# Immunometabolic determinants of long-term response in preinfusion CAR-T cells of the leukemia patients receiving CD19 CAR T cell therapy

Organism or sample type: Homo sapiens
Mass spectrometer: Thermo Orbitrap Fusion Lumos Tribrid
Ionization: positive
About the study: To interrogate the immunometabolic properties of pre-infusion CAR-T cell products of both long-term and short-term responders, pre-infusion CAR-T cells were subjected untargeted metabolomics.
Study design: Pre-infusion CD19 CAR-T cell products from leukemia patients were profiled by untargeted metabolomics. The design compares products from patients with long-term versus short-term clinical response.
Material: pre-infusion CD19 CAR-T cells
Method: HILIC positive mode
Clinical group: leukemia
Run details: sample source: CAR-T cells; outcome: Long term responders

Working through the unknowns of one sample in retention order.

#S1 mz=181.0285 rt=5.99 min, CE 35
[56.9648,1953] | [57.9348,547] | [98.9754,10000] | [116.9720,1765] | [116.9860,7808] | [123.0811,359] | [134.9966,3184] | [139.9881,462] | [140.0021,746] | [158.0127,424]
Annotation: Reads as inorganic or metal-containing ion. (p = 0.80)

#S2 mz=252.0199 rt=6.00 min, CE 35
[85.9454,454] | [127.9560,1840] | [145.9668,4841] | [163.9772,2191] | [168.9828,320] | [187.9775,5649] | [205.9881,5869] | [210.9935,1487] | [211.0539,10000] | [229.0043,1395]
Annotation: Reads as inorganic or metal-containing ion. (p = 0.80)

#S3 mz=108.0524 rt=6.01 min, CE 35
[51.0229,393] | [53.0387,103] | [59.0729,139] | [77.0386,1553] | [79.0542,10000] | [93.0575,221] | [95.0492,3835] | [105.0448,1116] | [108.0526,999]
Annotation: No annotation.

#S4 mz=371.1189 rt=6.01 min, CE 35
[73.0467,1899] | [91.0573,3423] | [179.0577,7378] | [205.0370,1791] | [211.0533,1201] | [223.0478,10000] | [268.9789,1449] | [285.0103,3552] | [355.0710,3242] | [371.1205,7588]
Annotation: No annotation.

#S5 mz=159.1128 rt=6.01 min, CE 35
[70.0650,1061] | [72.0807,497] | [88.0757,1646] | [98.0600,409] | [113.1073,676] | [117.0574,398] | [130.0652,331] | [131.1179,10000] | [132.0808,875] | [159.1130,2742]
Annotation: [M+H]+ of C7H14N2O2, probably 4-(2-hydroxyethyl)piperazine-1-carbaldehyde, O=CN1CCN(CCO)CC1. Likely class: Diazinanes. (p = 0.73).
Candidates for C7H14N2O2 [M+H]+, with the chance of each: 4-(2-hydroxyethyl)piperazine-1-carbaldehyde, O=CN1CCN(CCO)CC1 (0.73); 1-(2-hydroxyethyl)-3-methylpiperazin-2-one, CC1NCCN(CCO)C1=O (0.03); something else (0.24)
Peak assignments: 70.0650: C4H8N+ (loss of C3H7NO2); 72.0807: C4H10N+ (loss of C3H5NO2); 88.0757: C4H10NO+ (loss of C3H5NO); 98.0600: C5H8NO+ (loss of C2H7NO); 113.1073: C6H13N2+ (loss of CH2O2); 131.1179: C6H15N2O+ (loss of CO); 159.1130: C7H15N2O2+ (precursor)

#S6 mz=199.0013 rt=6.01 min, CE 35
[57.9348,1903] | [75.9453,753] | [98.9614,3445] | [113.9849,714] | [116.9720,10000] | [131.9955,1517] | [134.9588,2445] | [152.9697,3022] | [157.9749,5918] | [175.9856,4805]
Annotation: Reads as inorganic or metal-containing ion. (p = 0.80)

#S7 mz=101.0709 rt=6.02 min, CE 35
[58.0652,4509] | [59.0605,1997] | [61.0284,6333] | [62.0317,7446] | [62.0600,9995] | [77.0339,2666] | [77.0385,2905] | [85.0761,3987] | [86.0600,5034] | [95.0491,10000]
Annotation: Tentative composition C4H9N2O+. Much of the strong signal is not assigned to this ion.

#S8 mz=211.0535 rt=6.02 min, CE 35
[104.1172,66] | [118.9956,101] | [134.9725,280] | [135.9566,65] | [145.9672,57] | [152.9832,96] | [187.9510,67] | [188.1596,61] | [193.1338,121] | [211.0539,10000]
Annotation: Reads as inorganic or metal-containing ion. This scan alone may not settle the call. (p = 0.78)

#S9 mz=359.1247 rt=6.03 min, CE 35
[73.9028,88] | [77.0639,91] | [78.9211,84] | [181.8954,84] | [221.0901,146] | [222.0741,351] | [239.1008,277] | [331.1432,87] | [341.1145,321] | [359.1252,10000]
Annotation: Tentative composition C13H24N2NaO6S+. Another ion of the same compound would help confirm this. (p = 0.73).
Peak assignments: 221.0901: C9H14N2NaO3+; 222.0741: C9H13NNaO4+; 239.1008: C9H16N2NaO4+; 341.1145: C13H22N2NaO5S+ (loss of H2O); 359.1252: C13H24N2NaO6S+ (precursor)

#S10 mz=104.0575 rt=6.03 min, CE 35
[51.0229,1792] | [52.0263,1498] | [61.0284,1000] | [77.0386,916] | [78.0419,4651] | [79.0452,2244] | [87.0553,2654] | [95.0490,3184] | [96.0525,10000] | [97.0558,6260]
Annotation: Low-mass fragments fit 87.0553 C3H7N2O+, 61.0284 C2H5O2+.

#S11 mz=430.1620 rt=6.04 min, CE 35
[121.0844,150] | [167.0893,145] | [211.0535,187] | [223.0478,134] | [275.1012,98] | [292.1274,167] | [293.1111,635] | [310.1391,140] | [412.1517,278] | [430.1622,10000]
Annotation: Precursor loses H2O to 412.1517. Formula candidates: C16H29N3NaO7S+, score 0.46.

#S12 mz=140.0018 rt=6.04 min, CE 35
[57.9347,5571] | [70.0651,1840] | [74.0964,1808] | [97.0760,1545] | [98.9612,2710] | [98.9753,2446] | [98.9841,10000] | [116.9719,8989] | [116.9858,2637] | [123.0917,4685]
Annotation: Reads as inorganic or metal-containing ion. This scan alone may not settle the call. (p = 0.78)

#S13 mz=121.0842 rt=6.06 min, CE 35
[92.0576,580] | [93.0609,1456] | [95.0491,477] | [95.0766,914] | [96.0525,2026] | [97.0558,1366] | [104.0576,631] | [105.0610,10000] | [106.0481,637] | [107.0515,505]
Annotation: Ion formula C8H10N+; adduct and structure open. The selected precursor is its M+1 isotope peak.

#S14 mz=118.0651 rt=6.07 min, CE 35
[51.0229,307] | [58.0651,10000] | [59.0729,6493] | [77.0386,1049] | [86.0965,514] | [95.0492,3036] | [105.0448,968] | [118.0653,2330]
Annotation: Low-mass fragments fit 77.0386 C6H5+. The spectrum may be mixed.

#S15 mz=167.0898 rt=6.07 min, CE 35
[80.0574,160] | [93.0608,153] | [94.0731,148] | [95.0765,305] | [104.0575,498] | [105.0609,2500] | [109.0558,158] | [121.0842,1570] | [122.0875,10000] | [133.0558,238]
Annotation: Ion formula C9H12NO2+; adduct and structure open. The selected precursor is its M+1 isotope peak.
